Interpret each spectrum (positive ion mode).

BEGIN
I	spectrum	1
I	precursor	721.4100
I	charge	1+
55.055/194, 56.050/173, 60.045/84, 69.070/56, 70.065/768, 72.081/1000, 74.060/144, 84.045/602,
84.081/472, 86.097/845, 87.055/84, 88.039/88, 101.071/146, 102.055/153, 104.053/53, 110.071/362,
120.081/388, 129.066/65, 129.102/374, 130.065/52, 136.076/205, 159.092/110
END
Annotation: Fragments with one fitting formula: 159.092 C10H11N2+, 136.076 C8H10NO+, 130.065 C9H8N+, 129.102 C6H13N2O+, 129.066 C5H9N2O2+, 120.081 C8H10N+, 110.071 C5H8N3+, 102.055 C4H8NO2+, 101.071 C4H9N2O+, 88.039 C3H6NO2+, 87.055 C3H7N2O+, 86.097 C5H12N+, 84.081 C5H10N+, 84.045 C4H6NO+, 74.060 C3H8NO+, 72.081 C4H10N+, 70.065 C4H8N+, 69.070 C5H9+, 60.045 C2H6NO+, 56.050 C3H6N+, 55.055 C4H7+. Formula: undetermined. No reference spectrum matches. tR 4.5 min.

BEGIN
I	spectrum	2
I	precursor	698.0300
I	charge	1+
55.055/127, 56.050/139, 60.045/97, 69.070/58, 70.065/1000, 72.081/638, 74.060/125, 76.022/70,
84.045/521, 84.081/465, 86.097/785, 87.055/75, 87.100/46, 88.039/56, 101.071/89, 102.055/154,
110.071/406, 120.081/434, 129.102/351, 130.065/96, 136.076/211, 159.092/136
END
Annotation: Fragments with one fitting formula: 159.092 C10H11N2+, 136.076 C8H10NO+, 130.065 C9H8N+, 129.102 C6H13N2O+, 120.081 C8H10N+, 110.071 C5H8N3+, 102.055 C4H8NO2+, 101.071 C4H9N2O+, 88.039 C3H6NO2+, 87.055 C3H7N2O+, 86.097 C5H12N+, 84.081 C5H10N+, 84.045 C4H6NO+, 74.060 C3H8NO+, 72.081 C4H10N+, 70.065 C4H8N+, 69.070 C5H9+, 60.045 C2H6NO+, 56.050 C3H6N+, 55.055 C4H7+. Formula: undetermined. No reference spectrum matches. tR 4.5 min.

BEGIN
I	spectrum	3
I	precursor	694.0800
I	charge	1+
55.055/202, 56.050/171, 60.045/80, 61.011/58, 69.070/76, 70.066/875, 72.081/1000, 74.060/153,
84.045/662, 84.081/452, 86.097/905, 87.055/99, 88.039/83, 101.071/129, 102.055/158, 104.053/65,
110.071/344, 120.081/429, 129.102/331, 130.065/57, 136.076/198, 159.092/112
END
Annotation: Fragments with one fitting formula: 159.092 C10H11N2+, 136.076 C8H10NO+, 130.065 C9H8N+, 129.102 C6H13N2O+, 120.081 C8H10N+, 110.071 C5H8N3+, 102.055 C4H8NO2+, 101.071 C4H9N2O+, 88.039 C3H6NO2+, 87.055 C3H7N2O+, 86.097 C5H12N+, 84.081 C5H10N+, 84.045 C4H6NO+, 74.060 C3H8NO+, 72.081 C4H10N+, 70.066 C4H8N+, 69.070 C5H9+, 60.045 C2H6NO+, 56.050 C3H6N+, 55.055 C4H7+. Formula: undetermined. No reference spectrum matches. tR 4.5 min.

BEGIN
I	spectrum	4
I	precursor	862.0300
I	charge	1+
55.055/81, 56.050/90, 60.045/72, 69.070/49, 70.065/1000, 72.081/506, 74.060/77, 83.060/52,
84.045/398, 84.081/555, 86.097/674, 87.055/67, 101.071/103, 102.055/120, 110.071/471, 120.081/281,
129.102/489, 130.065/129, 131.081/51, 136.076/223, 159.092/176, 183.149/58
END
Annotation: Fragments with one fitting formula: 159.092 C10H11N2+, 136.076 C8H10NO+, 131.081 C5H11N2O2+, 130.065 C9H8N+, 129.102 C6H13N2O+, 120.081 C8H10N+, 110.071 C5H8N3+, 102.055 C4H8NO2+, 101.071 C4H9N2O+, 87.055 C3H7N2O+, 86.097 C5H12N+, 84.081 C5H10N+, 84.045 C4H6NO+, 83.060 C4H7N2+, 74.060 C3H8NO+, 72.081 C4H10N+, 70.065 C4H8N+, 60.045 C2H6NO+, 56.050 C3H6N+, 55.055 C4H7+. Formula: undetermined. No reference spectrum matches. tR 4.6 min.

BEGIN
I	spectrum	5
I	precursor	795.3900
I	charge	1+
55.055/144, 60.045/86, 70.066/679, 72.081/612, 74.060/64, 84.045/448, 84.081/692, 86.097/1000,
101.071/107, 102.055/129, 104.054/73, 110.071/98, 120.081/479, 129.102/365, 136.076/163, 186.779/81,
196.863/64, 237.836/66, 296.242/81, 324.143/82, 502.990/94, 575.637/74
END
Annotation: Fragments with one fitting formula: 136.076 C8H10NO+, 129.102 C6H13N2O+, 120.081 C8H10N+, 110.071 C5H8N3+, 102.055 C4H8NO2+, 101.071 C4H9N2O+, 86.097 C5H12N+, 84.081 C5H10N+, 84.045 C4H6NO+, 74.060 C3H8NO+, 72.081 C4H10N+, 70.066 C4H8N+, 60.045 C2H6NO+, 55.055 C4H7+. Formula: undetermined. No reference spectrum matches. tR 5.8 min.

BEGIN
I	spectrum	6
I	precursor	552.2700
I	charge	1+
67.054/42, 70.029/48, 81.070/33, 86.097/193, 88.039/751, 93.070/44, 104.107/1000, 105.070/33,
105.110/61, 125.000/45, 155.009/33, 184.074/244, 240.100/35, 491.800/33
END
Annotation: Fragments with one fitting formula: 104.107 C5H14NO+, 88.039 C3H6NO2+, 86.097 C5H12N+. Formula: undetermined. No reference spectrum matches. tR 6.0 min.

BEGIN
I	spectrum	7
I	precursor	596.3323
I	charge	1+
60.081/36, 86.097/187 C5H12N+, 104.107/219 C5H14NO+, 125.000/59, 184.073/1000
END
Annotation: Best ion formula, uncertain: C29H52NNaO8P+. Another ion of the same compound would help confirm this. tR 6.2 min.

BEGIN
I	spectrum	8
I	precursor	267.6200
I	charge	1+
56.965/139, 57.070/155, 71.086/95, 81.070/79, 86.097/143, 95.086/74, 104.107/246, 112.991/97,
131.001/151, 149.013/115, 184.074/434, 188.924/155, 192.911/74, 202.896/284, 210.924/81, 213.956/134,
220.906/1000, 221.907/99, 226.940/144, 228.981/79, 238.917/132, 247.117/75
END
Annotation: Fragments with one fitting formula: 57.070 C4H9+. Formula: undetermined. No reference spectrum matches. tR 6.4 min.

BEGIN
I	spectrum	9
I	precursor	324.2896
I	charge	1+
57.070/39, 62.061/1000 C2H8NO+, 67.055/61 C5H7+, 69.070/49 C5H9+, 81.070/88 C6H9+, 83.086/34, 88.039/196 C3H6NO2+, 93.070/30,
95.086/99 C7H11+, 109.101/55 C8H13+, 307.263/33, 324.289/130 C20H38NO2+ precursor
END
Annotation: A weak lead: NAE 18:2, C20H37NO2, [M+H]+. tR 6.9 min.

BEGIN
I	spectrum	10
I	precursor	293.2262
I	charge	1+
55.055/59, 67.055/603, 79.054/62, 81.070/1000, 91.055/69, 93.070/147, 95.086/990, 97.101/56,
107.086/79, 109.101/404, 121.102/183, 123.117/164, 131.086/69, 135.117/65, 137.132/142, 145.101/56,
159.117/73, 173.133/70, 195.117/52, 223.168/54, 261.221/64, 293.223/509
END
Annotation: Formula candidates: C22H29+ (94% of fragment height). If C22H29+: peaks explained: 195.117 C15H15+, 173.133 C13H17+, 159.117 C12H15+, 145.101 C11H13+, 137.132 C10H17+, 135.117 C10H15+, 131.086 C10H11+, 123.117 C9H15+, 121.102 C9H13+, 109.101 C8H13+, 107.086 C8H11+, 97.101 C7H13+, 95.086 C7H11+, 93.070 C7H9+, 91.055 C7H7+, 81.070 C6H9+, 79.054 C6H7+, 67.055 C5H7+, 55.055 C4H7+. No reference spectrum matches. tR 7.2 min.

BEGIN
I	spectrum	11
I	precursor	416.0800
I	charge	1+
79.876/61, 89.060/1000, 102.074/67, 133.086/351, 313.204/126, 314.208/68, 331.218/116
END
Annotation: Fragments with one fitting formula: 133.086 C6H13O3+, 89.060 C4H9O2+. Formula candidates: C20H18NO7S+ (52% of fragment height). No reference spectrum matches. tR 7.7 min.

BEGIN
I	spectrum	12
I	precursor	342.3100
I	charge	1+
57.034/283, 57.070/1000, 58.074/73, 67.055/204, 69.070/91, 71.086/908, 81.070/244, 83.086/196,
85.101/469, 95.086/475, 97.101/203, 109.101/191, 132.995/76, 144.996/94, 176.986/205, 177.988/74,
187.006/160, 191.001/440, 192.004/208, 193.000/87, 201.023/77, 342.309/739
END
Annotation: Fragments with one fitting formula: 109.101 C8H13+, 97.101 C7H13+, 95.086 C7H11+, 85.101 C6H13+, 83.086 C6H11+, 81.070 C6H9+, 71.086 C5H11+, 69.070 C5H9+, 67.055 C5H7+, 57.070 C4H9+, 57.034 C3H5O+. Formula: undetermined. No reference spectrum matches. tR 8.3 min.

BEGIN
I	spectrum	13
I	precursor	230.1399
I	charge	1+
56.982/33, 57.024/35, 85.889/39, 148.086/289 C8H10N3+, 211.127/53, 230.141/1000 C12H16N5+ precursor
END
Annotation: Likely formula C12H15N5 ([M+H]+, ion C12H16N5+). A better scan would help confirm this. tR 9.1 min.
Chance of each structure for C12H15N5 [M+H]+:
  0.17 Cc1cc(Nc2cc(C)nc(C)n2)nc(C)n1
  0.05 Cc1cc(Nc2nc(C)cc(C)n2)nc(C)n1 (in silico)
  0.04 Cc1cc(C)nc(Nc2nc(C)cc(C)n2)n1
  0.03 Cc1cc(C)nc(Cc2nc(C)nc(C)n2)n1
  0.71 none of these

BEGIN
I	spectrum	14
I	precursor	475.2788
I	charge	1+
53.053/48, 57.939/57, 134.982/626 CH5NaO4P+, 232.773/62, 251.047/88, 297.680/67, 307.103/65, 341.305/271 C21H41O3+,
475.280/1000 C22H45NaO7P+ precursor
END
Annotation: Tentatively CCCCCCCCCCCCCCCCCC(=O)OCC(O)COP(=O)(O)OC or a related isomer (C22H45O7P, [M+Na]+). tR 9.3 min.
Chance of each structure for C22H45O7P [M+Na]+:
  0.27 CCCCCCCCCCCCCCCCCC(=O)OCC(O)COP(=O)(O)OC
  0.05 CCCCCCCCCCCCCCCCOCC(COP(=O)(O)OC)OC(C)=O (in silico)
  0.68 none of these

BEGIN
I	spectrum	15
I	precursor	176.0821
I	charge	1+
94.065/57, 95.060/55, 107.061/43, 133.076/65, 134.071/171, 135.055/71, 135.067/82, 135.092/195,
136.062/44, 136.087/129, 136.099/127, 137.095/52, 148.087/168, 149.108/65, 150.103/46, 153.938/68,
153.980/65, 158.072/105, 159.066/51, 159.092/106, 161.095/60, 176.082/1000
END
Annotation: The ion is C9H10N3O+. tR 11.7 min.

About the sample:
Species: Mus musculus
Instrument: Q Exactive
Study design: Mice received a single intraperitoneal dose of ampicillin, vancomycin or PBS control, and gut and other organ samples were collected 1 or 6 days later. The study examines how antibiotics alter the metabolome across body sites. These plates cover gut samples.
Extract: methanol-water (1:1)
Method: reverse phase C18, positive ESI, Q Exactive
Material: esophagus
Data set: ABX 3D Mouse Plates 1-16
Accession: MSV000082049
